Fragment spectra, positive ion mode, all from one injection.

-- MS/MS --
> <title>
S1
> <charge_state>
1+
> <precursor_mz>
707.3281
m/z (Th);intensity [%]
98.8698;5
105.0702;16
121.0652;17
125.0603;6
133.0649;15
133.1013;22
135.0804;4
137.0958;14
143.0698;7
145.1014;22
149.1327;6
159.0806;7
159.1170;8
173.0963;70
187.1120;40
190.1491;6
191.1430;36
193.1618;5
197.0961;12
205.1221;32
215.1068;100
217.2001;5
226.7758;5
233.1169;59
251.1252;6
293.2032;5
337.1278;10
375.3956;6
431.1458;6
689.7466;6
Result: Tentative formulas, best first: C36H51O14+ 0.77. If right, neutral C36H50O14, [M+H]+. Under C36H51O14+: fragment formulas: 337.1278 C17H21O7+, 233.1169 C14H17O3+, 215.1068 C14H15O2+, 205.1221 C13H17O2+, 197.0961 C14H13O+, 191.1430 C13H19O+, 187.1120 C13H15O+, 173.0963 C12H13O+, 159.1170 C12H15+, 159.0806 C11H11O+, 149.1327 C11H17+, 145.1014 C11H13+, 143.0698 C7H11O3+, 137.0958 C9H13O+, 135.0804 C9H11O+, 133.1013 C10H13+, 133.0649 C9H9O+, 125.0603 C7H9O2+, 121.0652 C8H9O+, 105.0702 C8H9+. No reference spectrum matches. tR 371 s.

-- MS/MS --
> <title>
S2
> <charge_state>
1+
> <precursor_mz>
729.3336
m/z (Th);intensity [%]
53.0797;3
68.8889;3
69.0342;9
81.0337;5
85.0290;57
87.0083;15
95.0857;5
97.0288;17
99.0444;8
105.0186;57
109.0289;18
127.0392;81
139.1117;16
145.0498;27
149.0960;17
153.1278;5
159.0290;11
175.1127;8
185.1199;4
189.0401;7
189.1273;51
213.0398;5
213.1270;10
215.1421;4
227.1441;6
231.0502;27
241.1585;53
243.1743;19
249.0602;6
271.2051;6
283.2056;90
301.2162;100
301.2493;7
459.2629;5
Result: Best ion formula, uncertain: C35H53O16+. Likely class: Prenol lipids. tR 364 s.
Annotated peaks: 69.0342 = C4H5O+; 81.0337 = C5H5O+; 85.0290 = C4H5O2+; 87.0083 = C3H3O3+; 95.0857 = C7H11+; 97.0288 = C5H5O2+; 99.0444 = C5H7O2+; 105.0186 = C3H5O4+; 109.0289 = C6H5O2+; 127.0392 = C6H7O3+; 139.1117 = C9H15O+; 145.0498 = C6H9O4+; 149.0960 = C10H13O+; 153.1278 = C10H17O+; 159.0290 = C6H7O5+; 175.1127 = C12H15O+; 189.0401 = C7H9O6+; 189.1273 = C13H17O+; 213.0398 = C9H9O6+; 213.1270 = C15H17O+; 227.1441 = C16H19O+; 231.0502 = C9H11O7+; 241.1585 = C17H21O+; 243.1743 = C17H23O+; 249.0602 = C9H13O8+; 271.2051 = C19H27O+; 283.2056 = C20H27O+; 301.2162 = C20H29O2+

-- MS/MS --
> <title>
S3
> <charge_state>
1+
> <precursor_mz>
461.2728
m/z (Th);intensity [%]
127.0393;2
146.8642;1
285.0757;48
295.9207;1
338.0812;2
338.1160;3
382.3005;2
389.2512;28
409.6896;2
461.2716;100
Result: Ion formula C21H42NaO9+; adduct and structure open. Another ion of the same compound would help confirm this. tR 378 s.

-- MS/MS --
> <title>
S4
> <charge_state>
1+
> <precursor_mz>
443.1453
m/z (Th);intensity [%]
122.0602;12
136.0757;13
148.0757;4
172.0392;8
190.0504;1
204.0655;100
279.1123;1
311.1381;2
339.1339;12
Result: Tentative formulas, best first: C22H23N2O8+ 0.86. If right, neutral C22H22N2O8, [M+H]+. Under C22H23N2O8+: fragment formulas: 339.1339 C19H19N2O4+, 204.0655 C11H10NO3+, 172.0392 C10H6NO2+, 136.0757 C8H10NO+, 122.0602 C7H8NO+. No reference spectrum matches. tR 342 s.

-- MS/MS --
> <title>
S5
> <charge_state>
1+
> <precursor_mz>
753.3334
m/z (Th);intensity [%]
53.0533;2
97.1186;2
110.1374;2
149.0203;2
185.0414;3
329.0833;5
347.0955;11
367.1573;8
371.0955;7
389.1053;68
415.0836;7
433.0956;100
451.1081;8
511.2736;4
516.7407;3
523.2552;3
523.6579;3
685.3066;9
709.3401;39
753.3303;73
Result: C35H54NaO16+; most likely C35H54O16 as [M+Na]+. No structure assigned. Another ion of the same compound would help confirm this. tR 375 s.
Annotated peaks: 347.0955 = C12H20NaO10+; 367.1573 = C13H28NaO10+; 371.0955 = C14H20NaO10+; 389.1053 = C14H22NaO11+; 415.0836 = C15H20NaO12+; 433.0956 = C15H22NaO13+; 709.3401 = C34H54NaO14+; 753.3303 = C35H54NaO16+ precursor

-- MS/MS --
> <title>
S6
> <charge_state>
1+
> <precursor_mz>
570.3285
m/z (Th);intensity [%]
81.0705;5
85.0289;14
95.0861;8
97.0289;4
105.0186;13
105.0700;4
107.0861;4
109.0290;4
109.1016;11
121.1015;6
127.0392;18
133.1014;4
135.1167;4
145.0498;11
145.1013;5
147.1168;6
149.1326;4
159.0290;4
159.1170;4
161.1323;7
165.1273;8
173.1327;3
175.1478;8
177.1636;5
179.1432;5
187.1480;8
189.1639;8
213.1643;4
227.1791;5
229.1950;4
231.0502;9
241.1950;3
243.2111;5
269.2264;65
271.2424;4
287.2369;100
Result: Tentative formulas, best first: C29H48NO10+ 0.78. Under C29H48NO10+: fragments: 287.2369 C20H31O+, 269.2264 C20H29+, 243.2111 C18H27+, 231.0502 C9H11O7+, 227.1791 C17H23+, 189.1639 C14H21+, 187.1480 C14H19+, 179.1432 C12H19O+, 177.1636 C13H21+, 175.1478 C13H19+, 165.1273 C11H17O+, 161.1323 C12H17+, 159.1170 C12H15+, 159.0290 C6H7O5+, 147.1168 C11H15+, 145.1013 C11H13+, 145.0498 C6H9O4+, 133.1014 C10H13+, 127.0392 C6H7O3+, 121.1015 C9H13+, 109.1016 C8H13+, 107.0861 C8H11+, 105.0186 C3H5O4+, 97.0289 C5H5O2+, 95.0861 C7H11+, 85.0289 C4H5O2+, 81.0705 C6H9+. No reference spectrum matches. tR 389 s.

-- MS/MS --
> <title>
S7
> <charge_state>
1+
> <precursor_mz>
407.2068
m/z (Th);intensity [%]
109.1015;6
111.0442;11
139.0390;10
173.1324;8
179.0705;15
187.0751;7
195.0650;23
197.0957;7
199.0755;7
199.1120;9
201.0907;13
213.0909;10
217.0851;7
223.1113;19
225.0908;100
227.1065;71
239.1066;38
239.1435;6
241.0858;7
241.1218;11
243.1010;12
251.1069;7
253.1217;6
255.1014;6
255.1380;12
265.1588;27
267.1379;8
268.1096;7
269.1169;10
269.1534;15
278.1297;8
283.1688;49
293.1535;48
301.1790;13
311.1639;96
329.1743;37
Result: C22H31O7+; most likely C22H30O7 as [M+H]+. No structure assigned. Likely class: Prenol lipids. tR 391 s.
Chance of each structure for C22H30O7 [M+H]+: CC(=O)OC1CCC2(C)C3=C(C(=O)C4(CC4C)C(O)C3=O)C(O)C(O)C2C1(C)C 16%; something else 84%
Annotated peaks: 109.1015 = C8H13+; 111.0442 = C6H7O2+; 139.0390 = C7H7O3+; 173.1324 = C13H17+; 179.0705 = C10H11O3+; 187.0751 = C12H11O2+; 195.0650 = C10H11O4+; 197.0957 = C14H13O+; 199.0755 = C13H11O2+; 199.1120 = C14H15O+; 201.0907 = C13H13O2+; 213.0909 = C14H13O2+; 223.1113 = C16H15O+; 227.1065 = C15H15O2+; 239.1435 = C17H19O+; 241.1218 = C16H17O2+; 243.1010 = C15H15O3+; 255.1380 = C17H19O2+; 265.1588 = C19H21O+; 269.1534 = C18H21O2+; 283.1688 = C19H23O2+; 293.1535 = C20H21O2+; 301.1790 = C19H25O3+; 311.1639 = C20H23O3+; 329.1743 = C20H25O4+

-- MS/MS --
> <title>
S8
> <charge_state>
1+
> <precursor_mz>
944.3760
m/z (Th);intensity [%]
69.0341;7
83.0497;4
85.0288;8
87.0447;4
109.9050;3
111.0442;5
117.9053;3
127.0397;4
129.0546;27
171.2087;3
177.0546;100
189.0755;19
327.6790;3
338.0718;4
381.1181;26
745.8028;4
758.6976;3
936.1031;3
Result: Fragments with one fitting formula: 129.0546 C6H9O3+, 85.0288 C4H5O2+, 69.0341 C4H5O+. No confident formula. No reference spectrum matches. tR 335 s.

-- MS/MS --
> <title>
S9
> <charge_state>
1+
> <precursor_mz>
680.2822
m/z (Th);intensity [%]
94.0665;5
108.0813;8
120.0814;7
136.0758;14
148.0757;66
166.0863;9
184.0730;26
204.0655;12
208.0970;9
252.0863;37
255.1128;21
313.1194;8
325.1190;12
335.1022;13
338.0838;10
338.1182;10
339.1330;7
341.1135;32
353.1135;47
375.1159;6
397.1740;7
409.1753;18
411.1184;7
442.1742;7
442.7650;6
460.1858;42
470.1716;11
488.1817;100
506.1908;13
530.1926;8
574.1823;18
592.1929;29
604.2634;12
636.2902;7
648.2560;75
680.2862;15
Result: Neutral losses: CH4O to 648.2560. Fragments with one fitting formula: 136.0758 C8H10NO+, 120.0814 C8H10N+, 108.0813 C7H10N+. Tentative formulas, best first: C35H42N3O11+ 0.12. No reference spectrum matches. tR 418 s.

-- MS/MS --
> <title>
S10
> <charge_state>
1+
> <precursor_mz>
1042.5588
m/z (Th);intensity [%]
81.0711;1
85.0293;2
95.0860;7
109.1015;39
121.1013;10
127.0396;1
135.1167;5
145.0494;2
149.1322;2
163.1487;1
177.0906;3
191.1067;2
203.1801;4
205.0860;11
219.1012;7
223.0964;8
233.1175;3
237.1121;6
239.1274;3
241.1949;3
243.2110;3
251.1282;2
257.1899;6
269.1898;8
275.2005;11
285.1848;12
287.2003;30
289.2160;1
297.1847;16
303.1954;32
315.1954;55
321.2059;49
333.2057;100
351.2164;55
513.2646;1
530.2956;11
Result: Best ion formula, uncertain: C52H84NO20+. tR 333 s.
Annotated peaks: 95.0860 = C7H11+; 109.1015 = C8H13+; 121.1013 = C9H13+; 135.1167 = C10H15+; 205.0860 = C12H13O3+; 219.1012 = C13H15O3+; 223.0964 = C12H15O4+; 237.1121 = C13H17O4+; 257.1899 = C18H25O+; 269.1898 = C19H25O+; 275.2005 = C18H27O2+; 285.1848 = C19H25O2+; 287.2003 = C19H27O2+; 297.1847 = C20H25O2+; 303.1954 = C19H27O3+; 315.1954 = C20H27O3+; 321.2059 = C19H29O4+; 333.2057 = C20H29O4+; 351.2164 = C20H31O5+

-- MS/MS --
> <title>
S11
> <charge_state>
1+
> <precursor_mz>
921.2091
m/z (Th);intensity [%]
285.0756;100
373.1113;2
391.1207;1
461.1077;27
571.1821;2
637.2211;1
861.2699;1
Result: Best ion formula, uncertain: C44H41O22+. tR 344 s.
Annotated peaks: 285.0756 = C16H13O5+; 461.1077 = C22H21O11+

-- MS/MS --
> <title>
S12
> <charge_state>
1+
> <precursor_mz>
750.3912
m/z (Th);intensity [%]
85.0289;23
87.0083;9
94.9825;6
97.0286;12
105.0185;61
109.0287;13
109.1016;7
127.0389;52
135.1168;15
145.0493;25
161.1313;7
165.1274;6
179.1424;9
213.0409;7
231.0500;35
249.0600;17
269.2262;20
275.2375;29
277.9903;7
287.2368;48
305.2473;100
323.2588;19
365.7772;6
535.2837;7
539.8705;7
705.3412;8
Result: C35H60NO16+; most likely C35H56O16 as [M+NH4]+. No structure assigned. tR 351 s.
Annotated peaks: 85.0289 = C4H5O2+; 87.0083 = C3H3O3+; 97.0286 = C5H5O2+; 105.0185 = C3H5O4+; 109.0287 = C6H5O2+; 109.1016 = C8H13+; 127.0389 = C6H7O3+; 135.1168 = C10H15+; 145.0493 = C6H9O4+; 165.1274 = C11H17O+; 179.1424 = C12H19O+; 231.0500 = C9H11O7+; 249.0600 = C9H13O8+; 269.2262 = C20H29+; 275.2375 = C19H31O+; 287.2368 = C20H31O+; 305.2473 = C20H33O2+; 323.2588 = C20H35O3+

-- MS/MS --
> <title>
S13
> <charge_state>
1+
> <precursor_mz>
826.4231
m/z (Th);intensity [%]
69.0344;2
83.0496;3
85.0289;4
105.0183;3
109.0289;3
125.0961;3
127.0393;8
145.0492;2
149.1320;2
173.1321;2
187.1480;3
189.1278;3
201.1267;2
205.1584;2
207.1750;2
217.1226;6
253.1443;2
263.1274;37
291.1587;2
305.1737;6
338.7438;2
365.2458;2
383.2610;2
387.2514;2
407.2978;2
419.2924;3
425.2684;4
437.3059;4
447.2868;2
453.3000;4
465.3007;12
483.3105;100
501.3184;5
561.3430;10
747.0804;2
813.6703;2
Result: C41H64NO16+; most likely C41H60O16 as [M+NH4]+. No structure assigned. tR 337 s.
Annotated peaks: 85.0289 = C4H5O2+; 127.0393 = C6H7O3+; 217.1226 = C14H17O2+; 263.1274 = C15H19O4+; 453.3000 = C29H41O4+; 465.3007 = C30H41O4+; 483.3105 = C30H43O5+; 561.3430 = C32H49O8+

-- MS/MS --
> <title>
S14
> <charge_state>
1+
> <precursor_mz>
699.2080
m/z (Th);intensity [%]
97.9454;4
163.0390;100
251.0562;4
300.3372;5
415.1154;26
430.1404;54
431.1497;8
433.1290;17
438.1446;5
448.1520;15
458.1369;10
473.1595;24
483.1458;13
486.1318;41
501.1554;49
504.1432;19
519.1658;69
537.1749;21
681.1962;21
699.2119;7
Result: Neutral losses: H2O to 681.1962. Tentative formulas, best first: C38H35O13+ 0.86. If right, neutral C38H34O13, [M+H]+. Under C38H35O13+: assigned ions: 681.1962 C38H33O12+, 537.1749 C29H29O10+, 519.1658 C29H27O9+, 501.1554 C29H25O8+, 483.1458 C29H23O7+, 473.1595 C28H25O7+, 433.1290 C25H21O7+, 431.1497 C26H23O6+, 251.0562 C12H11O6+, 163.0390 C9H7O3+. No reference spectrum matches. tR 380 s.

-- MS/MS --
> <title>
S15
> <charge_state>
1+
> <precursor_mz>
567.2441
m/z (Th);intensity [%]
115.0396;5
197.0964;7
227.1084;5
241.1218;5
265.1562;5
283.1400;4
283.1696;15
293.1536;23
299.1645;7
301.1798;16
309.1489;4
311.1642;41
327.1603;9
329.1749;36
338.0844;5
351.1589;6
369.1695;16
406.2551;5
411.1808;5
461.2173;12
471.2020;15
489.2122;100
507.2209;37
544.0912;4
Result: C28H39O12+; most likely C28H38O12 as [M+H]+. No structure assigned. tR 366 s.
Chance of each structure for C28H38O12 [M+H]+: CC(=O)OC1CC2(O)C(O)C3C4(OC(C)=O)COC4CC(OC(C)=O)C3(C)C(=O)C(OC(C)=O)C(=C1C)C2(C)C 29%; CC(=O)OC1CCC(C)(C)C2C(O)C3(O)OCC12C1CCC2C(O)C13C1(O)OC3C4COC5(O)C(CC21C35O)O4 5%; something else 66%
Annotated peaks: 115.0396 = C5H7O3+; 197.0964 = C14H13O+; 241.1218 = C16H17O2+; 283.1696 = C19H23O2+; 293.1536 = C20H21O2+; 299.1645 = C19H23O3+; 301.1798 = C19H25O3+; 309.1489 = C20H21O3+; 311.1642 = C20H23O3+; 327.1603 = C20H23O4+; 329.1749 = C20H25O4+; 369.1695 = C22H25O5+; 461.2173 = C25H33O8+; 471.2020 = C26H31O8+; 489.2122 = C26H33O9+

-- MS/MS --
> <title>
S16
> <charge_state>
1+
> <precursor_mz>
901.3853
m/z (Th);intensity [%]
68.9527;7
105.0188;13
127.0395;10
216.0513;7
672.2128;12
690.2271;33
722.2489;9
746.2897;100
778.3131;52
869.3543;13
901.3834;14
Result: Fragments with one fitting formula: 127.0395 C6H7O3+, 105.0188 C3H5O4+. No confident formula. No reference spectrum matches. tR 365 s.

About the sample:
Sample origin: Plectranthus barbatus
Instrument: Orbitrap Fusion
Run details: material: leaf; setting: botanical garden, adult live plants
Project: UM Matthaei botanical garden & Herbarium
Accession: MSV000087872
